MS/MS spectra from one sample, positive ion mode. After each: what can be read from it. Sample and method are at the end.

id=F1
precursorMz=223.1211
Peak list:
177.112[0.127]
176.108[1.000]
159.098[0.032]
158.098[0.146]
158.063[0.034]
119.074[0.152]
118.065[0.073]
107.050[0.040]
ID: Fragments with one fitting formula: 158.098 C11H12N+, 118.065 C8H8N+. No formula scored well. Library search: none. tR 0.7 min.

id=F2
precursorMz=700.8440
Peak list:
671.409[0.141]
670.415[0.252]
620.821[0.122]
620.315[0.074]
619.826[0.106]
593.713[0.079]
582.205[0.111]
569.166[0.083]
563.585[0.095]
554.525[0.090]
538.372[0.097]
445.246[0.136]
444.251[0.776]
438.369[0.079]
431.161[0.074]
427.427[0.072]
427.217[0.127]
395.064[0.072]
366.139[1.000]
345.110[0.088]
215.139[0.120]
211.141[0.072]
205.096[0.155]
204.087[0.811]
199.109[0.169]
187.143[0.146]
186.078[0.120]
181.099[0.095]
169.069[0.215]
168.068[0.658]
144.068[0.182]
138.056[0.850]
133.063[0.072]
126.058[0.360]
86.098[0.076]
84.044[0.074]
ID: Fragments with one fitting formula: 138.056 C7H8NO2+, 84.044 C4H6NO+. No formula scored well. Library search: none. tR 2.6 min.

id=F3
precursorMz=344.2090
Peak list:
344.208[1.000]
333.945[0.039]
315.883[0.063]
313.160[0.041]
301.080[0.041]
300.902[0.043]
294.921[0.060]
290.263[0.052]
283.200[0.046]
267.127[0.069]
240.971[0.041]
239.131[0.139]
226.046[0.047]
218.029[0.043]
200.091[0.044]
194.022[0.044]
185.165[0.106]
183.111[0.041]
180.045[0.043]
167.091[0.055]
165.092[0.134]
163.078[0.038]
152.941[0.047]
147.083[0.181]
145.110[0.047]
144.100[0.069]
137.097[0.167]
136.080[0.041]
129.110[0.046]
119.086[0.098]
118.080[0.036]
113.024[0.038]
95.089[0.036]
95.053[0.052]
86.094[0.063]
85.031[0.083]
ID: Fragments with one fitting formula: 137.097 C9H13O+, 119.086 C9H11+, 113.024 C5H5O3+. No formula scored well. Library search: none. tR 2.7 min.

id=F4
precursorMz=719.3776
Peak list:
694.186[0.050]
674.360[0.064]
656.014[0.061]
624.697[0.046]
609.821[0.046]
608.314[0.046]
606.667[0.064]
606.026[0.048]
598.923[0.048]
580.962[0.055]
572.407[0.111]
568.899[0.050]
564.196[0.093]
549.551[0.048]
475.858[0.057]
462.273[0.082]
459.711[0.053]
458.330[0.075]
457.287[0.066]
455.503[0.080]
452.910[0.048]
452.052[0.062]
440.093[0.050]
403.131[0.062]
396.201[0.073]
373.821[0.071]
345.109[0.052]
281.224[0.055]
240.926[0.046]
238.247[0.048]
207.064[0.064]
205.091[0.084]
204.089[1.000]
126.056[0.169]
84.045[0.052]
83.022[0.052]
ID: Fragments with one fitting formula: 126.056 C6H8NO2+, 84.045 C4H6NO+. No formula scored well. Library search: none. tR 3.7 min.

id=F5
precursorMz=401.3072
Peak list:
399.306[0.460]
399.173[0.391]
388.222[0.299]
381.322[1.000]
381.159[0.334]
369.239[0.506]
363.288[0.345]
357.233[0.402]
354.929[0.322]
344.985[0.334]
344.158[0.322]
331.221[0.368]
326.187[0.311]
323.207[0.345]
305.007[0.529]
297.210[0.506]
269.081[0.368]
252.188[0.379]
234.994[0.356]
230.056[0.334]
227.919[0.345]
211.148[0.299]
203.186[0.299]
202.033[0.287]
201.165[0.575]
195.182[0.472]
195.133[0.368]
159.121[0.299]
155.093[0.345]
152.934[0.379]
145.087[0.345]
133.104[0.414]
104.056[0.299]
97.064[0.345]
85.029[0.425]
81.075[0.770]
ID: Ion formula probably C26H41O3+. This scan alone may not settle the call. Much of the strong signal is not assigned to this ion. tR 4.1 min.

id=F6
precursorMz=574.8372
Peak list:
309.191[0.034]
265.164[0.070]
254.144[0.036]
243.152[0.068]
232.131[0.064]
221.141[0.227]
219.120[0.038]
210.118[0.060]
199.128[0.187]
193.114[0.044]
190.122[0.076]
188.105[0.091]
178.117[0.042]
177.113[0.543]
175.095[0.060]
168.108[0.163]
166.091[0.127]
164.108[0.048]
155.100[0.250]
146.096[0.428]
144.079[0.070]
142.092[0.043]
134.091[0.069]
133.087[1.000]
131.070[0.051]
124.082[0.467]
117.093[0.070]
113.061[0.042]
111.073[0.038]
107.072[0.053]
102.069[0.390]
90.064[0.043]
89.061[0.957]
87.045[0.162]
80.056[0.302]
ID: Fragments with one fitting formula: 89.061 C4H9O2+, 87.045 C4H7O2+. No formula scored well. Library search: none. tR 4.3 min.

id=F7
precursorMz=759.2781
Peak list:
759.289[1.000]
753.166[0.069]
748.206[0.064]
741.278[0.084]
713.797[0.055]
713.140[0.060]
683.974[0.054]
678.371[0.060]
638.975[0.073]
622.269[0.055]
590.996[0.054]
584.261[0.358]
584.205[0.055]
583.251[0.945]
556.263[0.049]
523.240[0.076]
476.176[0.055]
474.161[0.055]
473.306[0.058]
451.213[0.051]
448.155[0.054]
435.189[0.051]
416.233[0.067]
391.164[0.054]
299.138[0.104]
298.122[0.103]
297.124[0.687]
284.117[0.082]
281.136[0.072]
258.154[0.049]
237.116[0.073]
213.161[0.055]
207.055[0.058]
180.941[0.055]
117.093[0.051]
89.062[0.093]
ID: Ion formula probably C36H48NaO16+. This scan alone may not settle the call. (p = 0.71). tR 4.3 min.

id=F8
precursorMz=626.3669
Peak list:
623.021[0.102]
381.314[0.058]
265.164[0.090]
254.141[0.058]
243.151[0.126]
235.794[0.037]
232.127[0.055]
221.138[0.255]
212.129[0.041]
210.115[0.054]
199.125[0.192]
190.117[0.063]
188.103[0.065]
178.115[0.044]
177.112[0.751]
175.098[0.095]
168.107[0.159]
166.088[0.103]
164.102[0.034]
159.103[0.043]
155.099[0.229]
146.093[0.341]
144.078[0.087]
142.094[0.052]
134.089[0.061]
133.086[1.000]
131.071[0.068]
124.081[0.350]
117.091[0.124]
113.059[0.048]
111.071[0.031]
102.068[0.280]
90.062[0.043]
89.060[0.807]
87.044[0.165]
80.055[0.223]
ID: Fragments with one fitting formula: 131.071 C6H11O3+, 89.060 C4H9O2+, 87.044 C4H7O2+. No formula scored well. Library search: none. tR 4.4 min.

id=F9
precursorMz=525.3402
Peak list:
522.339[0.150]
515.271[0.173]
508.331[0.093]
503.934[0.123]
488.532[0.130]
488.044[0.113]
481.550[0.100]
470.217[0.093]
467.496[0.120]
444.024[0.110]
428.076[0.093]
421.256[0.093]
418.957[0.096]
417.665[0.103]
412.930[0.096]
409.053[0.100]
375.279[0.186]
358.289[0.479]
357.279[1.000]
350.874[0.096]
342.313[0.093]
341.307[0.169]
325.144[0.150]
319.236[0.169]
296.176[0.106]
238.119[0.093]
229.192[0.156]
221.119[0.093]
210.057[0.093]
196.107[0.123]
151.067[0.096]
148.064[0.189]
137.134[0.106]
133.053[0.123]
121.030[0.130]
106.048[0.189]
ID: Ion formula probably C29H49O8+. This scan alone may not settle the call. Much of the strong signal is not assigned to this ion. tR 4.8 min.

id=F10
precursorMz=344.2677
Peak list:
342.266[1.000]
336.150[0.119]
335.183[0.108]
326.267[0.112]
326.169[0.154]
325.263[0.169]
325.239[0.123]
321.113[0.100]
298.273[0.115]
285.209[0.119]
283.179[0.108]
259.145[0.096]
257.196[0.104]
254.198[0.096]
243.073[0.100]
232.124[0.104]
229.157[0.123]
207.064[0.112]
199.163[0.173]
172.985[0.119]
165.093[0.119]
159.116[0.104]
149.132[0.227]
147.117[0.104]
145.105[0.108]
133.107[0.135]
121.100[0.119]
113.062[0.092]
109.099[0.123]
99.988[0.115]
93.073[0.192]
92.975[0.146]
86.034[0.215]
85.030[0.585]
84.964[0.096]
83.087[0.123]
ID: Fragments with one fitting formula: 149.132 C11H17+, 147.117 C11H15+, 85.030 C4H5O2+. No formula scored well. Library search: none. tR 4.8 min.

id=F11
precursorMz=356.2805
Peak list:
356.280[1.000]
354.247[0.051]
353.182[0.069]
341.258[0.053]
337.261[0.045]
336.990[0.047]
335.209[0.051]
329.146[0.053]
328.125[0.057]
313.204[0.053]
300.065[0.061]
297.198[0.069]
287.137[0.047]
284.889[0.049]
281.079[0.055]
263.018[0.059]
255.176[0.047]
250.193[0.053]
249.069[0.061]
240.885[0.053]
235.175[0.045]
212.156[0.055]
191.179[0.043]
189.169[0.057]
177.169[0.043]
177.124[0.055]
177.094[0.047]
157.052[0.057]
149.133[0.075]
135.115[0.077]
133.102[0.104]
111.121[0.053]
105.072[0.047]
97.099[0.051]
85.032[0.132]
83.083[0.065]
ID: Ion formula probably C20H38NO4+. This scan alone may not settle the call. tR 5.0 min.

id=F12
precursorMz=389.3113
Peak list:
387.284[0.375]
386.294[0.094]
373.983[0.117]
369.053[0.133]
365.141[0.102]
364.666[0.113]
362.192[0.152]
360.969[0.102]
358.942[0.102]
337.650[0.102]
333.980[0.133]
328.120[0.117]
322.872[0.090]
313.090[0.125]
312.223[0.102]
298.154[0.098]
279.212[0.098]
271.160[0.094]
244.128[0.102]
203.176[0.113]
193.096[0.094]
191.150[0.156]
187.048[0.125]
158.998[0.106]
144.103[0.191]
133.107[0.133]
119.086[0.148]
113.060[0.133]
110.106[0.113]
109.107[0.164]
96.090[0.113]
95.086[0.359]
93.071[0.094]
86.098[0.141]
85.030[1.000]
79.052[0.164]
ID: Fragments with one fitting formula: 119.086 C9H11+, 95.086 C7H11+, 93.071 C7H9+. No formula scored well. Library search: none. tR 5.0 min.

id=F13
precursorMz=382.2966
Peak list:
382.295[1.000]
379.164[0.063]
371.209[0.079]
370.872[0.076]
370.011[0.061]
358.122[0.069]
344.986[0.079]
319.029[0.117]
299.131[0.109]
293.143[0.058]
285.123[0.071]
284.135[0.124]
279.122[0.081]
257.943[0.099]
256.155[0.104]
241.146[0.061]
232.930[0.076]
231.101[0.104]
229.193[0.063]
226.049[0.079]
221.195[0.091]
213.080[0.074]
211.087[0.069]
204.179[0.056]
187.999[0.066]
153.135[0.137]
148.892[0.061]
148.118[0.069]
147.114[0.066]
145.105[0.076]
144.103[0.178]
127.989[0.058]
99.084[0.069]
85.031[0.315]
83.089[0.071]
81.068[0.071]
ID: Ion formula probably C22H40NO4+. This scan alone may not settle the call. tR 5.0 min.

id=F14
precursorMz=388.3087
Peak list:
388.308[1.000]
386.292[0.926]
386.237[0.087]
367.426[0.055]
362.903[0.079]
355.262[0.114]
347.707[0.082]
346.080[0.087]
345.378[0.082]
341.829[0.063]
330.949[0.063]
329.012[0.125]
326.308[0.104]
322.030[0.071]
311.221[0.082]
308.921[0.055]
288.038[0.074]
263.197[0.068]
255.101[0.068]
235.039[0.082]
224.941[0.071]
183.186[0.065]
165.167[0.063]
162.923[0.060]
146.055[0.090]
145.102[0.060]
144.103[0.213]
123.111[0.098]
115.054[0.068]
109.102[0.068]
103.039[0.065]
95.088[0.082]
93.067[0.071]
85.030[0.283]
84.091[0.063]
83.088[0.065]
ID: Fragments with one fitting formula: 145.102 C11H13+, 144.103 C7H14NO2+, 109.102 C8H13+, 103.039 C4H7O3+. No formula scored well. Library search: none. tR 5.0 min.

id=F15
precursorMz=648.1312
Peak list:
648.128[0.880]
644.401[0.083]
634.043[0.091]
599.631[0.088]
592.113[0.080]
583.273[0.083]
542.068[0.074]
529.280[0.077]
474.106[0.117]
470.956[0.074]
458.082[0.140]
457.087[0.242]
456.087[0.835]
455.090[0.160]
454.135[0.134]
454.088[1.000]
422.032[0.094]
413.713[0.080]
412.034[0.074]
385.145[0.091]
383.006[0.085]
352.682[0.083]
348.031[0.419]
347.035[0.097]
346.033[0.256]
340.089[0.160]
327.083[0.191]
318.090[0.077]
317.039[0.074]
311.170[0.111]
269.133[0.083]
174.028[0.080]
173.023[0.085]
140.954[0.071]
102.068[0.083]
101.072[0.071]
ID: Fragments with one fitting formula: 101.072 C4H9N2O+. Ranked ion formulas (unconfirmed): C21H27N7O15P+ 0.11. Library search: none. tR 5.3 min.

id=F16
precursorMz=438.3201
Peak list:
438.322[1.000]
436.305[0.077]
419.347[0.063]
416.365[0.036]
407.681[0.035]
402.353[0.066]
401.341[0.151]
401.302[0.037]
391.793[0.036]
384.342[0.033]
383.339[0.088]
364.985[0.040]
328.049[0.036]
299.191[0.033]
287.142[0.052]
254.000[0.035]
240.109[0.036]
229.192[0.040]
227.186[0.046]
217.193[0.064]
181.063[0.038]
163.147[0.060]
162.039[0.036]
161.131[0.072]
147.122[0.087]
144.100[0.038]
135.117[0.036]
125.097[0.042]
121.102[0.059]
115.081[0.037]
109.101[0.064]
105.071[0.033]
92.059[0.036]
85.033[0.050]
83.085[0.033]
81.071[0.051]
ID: Ion formula probably C25H44NO5+. This scan alone may not settle the call. tR 5.3 min.

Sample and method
Species: Homo sapiens
Acquired on: impact
Clinical group: healthy
Method: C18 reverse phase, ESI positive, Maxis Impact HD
Extract: ethanol-water (9:1)
Material: feces
Time: day 2
Data set: Malawi Legume Study
Tags: Stool, metabolomics
